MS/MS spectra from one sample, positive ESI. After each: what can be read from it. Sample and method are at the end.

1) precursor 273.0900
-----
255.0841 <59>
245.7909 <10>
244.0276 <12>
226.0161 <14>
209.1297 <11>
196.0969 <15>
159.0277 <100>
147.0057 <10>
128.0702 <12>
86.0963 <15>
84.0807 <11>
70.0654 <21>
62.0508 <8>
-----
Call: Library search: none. No formula scored well. By mass alone: 86.0963 C5H12N+, 84.0807 C5H10N+, 70.0654 C4H8N+. It comes off at 31 s.

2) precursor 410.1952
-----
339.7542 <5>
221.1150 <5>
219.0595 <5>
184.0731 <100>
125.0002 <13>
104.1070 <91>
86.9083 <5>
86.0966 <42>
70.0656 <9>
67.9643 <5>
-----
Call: A weak lead: LPC 9:1;O2, C17H34NO9P, [M+H-H2O]+. It comes off at 134 s.
Peak formulas, by exact mass: 184.0731 = C5H15NO4P+ | 125.0002 = C2H6O4P+ | 104.1070 = C5H14NO+ | 86.0966 = C5H12N+ | 70.0656 = C4H8N+

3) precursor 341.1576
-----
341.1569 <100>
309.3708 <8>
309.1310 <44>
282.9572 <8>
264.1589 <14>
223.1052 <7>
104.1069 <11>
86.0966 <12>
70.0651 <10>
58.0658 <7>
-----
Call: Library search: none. No formula scored well. Neutral losses: CH4O to 309.1310. By mass alone: 104.1069 C5H14NO+, 86.0966 C5H12N+, 70.0651 C4H8N+, 58.0658 C3H8N+. It comes off at 177 s.

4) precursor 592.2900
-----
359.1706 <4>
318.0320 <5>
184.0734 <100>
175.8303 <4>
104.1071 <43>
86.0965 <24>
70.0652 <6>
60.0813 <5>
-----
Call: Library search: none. Tentative formulas, best first: C34H42NO8+ (94% of fragment height). If right, neutral C34H41NO8, [M+H]+. If C34H42NO8+: fragment formulas: 359.1706 C17H27O8+, 104.1071 C5H14NO+, 86.0965 C5H12N+, 70.0652 C4H8N+, 60.0813 C3H10N+. It comes off at 186 s.

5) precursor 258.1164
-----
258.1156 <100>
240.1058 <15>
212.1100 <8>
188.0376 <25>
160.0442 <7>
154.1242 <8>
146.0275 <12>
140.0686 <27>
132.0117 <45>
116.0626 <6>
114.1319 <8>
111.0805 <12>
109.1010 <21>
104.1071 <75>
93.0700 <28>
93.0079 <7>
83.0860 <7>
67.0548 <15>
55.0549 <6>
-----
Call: Tentative composition C12H20NO3S+. It comes off at 191 s.
Ranked candidates for C12H19NO3S [M+H]+: CC(=O)N1C2CC3CCC2(CS1(=O)=O)C3(C)C (0.08) | CC1CCC(O)(CN2C(=O)CSCC2=O)CC1 (0.04) | CC1CCCC(O)(CN2C(=O)CSCC2=O)C1 (0.03) | something else (0.85)
Peak formulas, by exact mass: 258.1156 = precursor | 240.1058 = C12H18NO2S+ loss of H2O | 212.1100 = C11H18NOS+ loss of CH2O2 | 188.0376 = C7H10NO3S+ loss of C5H10 | 146.0275 = C5H8NO2S+ | 132.0117 = C4H6NO2S+ | 111.0805 = C7H11O+ | 109.1010 = C8H13+ | 104.1071 = C5H14NO+ | 93.0700 = C7H9+ | 83.0860 = C6H11+ | 67.0548 = C5H7+ | 55.0549 = C4H7+

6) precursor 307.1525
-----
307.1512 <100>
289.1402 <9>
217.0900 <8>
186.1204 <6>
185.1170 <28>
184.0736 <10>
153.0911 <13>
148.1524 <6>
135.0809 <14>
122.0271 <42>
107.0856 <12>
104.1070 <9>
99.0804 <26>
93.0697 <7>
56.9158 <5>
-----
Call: Tentative composition C15H24NaO5+. This scan alone may not settle the call. It comes off at 201 s.
Peak formulas, by exact mass: 307.1512 = precursor | 289.1402 = C15H22NaO4+ loss of H2O | 185.1170 = C10H17O3+ | 184.0736 = C9H12O4+• | 153.0911 = C9H13O2+ | 135.0809 = C9H11O+ | 107.0856 = C8H11+ | 99.0804 = C6H11O+ | 93.0697 = C7H9+

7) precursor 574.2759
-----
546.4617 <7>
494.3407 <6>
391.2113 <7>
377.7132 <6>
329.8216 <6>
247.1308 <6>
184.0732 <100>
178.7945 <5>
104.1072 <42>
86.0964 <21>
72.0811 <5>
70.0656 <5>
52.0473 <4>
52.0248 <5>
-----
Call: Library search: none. Tentative formulas, best first: C29H40N3O9+ (65% of fragment height). By mass alone: 104.1072 C5H14NO+, 86.0964 C5H12N+, 72.0811 C4H10N+, 70.0656 C4H8N+. It comes off at 212 s.

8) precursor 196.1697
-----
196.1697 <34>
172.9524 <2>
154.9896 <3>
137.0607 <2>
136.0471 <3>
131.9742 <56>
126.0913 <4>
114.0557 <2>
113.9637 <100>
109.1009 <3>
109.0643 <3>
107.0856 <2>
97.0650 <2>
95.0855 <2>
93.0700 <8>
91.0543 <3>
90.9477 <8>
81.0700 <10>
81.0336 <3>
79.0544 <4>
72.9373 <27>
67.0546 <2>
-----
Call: Tentative composition C12H22NO+. Some main peaks are unassigned, so the spectrum may be mixed. It comes off at 214 s.

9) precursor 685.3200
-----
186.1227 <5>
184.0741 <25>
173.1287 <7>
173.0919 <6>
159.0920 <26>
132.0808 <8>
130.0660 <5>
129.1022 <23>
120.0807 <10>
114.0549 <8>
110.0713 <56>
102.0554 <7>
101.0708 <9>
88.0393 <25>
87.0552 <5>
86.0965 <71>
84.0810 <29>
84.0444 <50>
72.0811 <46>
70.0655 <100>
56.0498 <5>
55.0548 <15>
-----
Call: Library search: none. No formula scored well. By mass alone: 173.1287 C8H17N2O2+, 173.0919 C7H13N2O3+, 159.0920 C10H11N2+, 132.0808 C9H10N+, 129.1022 C6H13N2O+, 120.0807 C8H10N+, 114.0549 C5H8NO2+, 110.0713 C5H8N3+, 102.0554 C4H8NO2+, 101.0708 C4H9N2O+, 88.0393 C3H6NO2+, 87.0552 C3H7N2O+, 86.0965 C5H12N+, 84.0810 C5H10N+, 84.0444 C4H6NO+, 72.0811 C4H10N+, 70.0655 C4H8N+, 56.0498 C3H6N+, 55.0548 C4H7+. It comes off at 238 s.

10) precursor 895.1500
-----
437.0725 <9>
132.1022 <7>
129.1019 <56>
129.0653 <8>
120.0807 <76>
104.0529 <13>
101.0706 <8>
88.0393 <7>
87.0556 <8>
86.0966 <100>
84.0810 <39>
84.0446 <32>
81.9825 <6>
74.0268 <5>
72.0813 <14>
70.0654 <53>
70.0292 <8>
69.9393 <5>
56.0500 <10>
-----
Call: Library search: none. No formula scored well. By mass alone: 132.1022 C6H14NO2+, 129.0653 C5H9N2O2+, 120.0807 C8H10N+, 101.0706 C4H9N2O+, 88.0393 C3H6NO2+, 87.0556 C3H7N2O+, 86.0966 C5H12N+, 84.0810 C5H10N+, 84.0446 C4H6NO+, 72.0813 C4H10N+, 70.0654 C4H8N+, 70.0292 C3H4NO+, 56.0500 C3H6N+. It comes off at 252 s.

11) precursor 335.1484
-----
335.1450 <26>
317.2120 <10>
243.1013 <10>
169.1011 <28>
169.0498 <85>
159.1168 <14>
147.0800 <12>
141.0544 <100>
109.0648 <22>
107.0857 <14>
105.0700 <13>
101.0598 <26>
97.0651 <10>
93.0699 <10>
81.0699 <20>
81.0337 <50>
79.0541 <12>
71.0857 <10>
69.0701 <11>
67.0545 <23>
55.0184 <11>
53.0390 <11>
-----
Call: Tentative composition C18H23O6+. It comes off at 254 s.
Peak formulas, by exact mass: 243.1013 = C15H15O3+ loss of C3H8O3 | 169.1011 = C13H13+ | 169.0498 = C8H9O4+ | 159.1168 = C12H15+ | 147.0800 = C10H11O+ | 141.0544 = C7H9O3+ | 109.0648 = C7H9O+ | 107.0857 = C8H11+ | 105.0700 = C8H9+ | 101.0598 = C5H9O2+ | 97.0651 = C6H9O+ | 93.0699 = C7H9+ | 81.0699 = C6H9+ | 81.0337 = C5H5O+ | 79.0541 = C6H7+ | 71.0857 = C5H11+ | 69.0701 = C5H9+ | 67.0545 = C5H7+ | 55.0184 = C3H3O+ | 53.0390 = C4H5+

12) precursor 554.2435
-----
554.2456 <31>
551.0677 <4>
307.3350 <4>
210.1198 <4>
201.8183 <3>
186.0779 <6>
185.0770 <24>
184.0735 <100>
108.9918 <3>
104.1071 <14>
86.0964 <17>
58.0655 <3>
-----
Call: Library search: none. No formula scored well. By mass alone: 104.1071 C5H14NO+, 86.0964 C5H12N+. It comes off at 256 s.

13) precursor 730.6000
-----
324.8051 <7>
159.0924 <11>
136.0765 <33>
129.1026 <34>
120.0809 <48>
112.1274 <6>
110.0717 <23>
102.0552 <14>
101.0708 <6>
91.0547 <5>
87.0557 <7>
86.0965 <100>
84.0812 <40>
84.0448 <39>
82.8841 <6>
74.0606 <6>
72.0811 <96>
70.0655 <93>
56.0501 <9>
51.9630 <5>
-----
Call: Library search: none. No formula scored well. By mass alone: 159.0924 C10H11N2+, 129.1026 C6H13N2O+, 120.0809 C8H10N+, 102.0552 C4H8NO2+, 101.0708 C4H9N2O+, 91.0547 C7H7+, 87.0557 C3H7N2O+, 86.0965 C5H12N+, 84.0812 C5H10N+, 84.0448 C4H6NO+, 74.0606 C3H8NO+, 72.0811 C4H10N+, 70.0655 C4H8N+, 56.0501 C3H6N+. It comes off at 279 s.

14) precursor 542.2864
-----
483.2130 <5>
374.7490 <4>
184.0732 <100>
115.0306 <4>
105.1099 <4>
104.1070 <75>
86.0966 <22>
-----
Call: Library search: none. Tentative formulas, best first: C29H40N3O7+ (81% of fragment height). By mass alone: 104.1070 C5H14NO+, 86.0966 C5H12N+. It comes off at 282 s.

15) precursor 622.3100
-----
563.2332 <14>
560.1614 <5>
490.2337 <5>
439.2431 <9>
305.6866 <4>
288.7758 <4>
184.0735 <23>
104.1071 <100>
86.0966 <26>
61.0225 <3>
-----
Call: A weak lead: PC 22:5;O, C30H50NO9P, [M+Na]+. It comes off at 282 s.
Peak formulas, by exact mass: 490.2337 = C24H38NNaO6P+ | 439.2431 = C18H41NaO8P+ | 104.1071 = C5H14NO+ | 86.0966 = C5H12N+

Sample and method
Sample origin: Mus musculus
Instrument: Q Exactive
Sex: female
Material: kidney
Extract: methanol-water (1:1)
Method: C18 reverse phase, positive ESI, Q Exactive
Study: ABX 3D Mouse Plates 17-21
Accession: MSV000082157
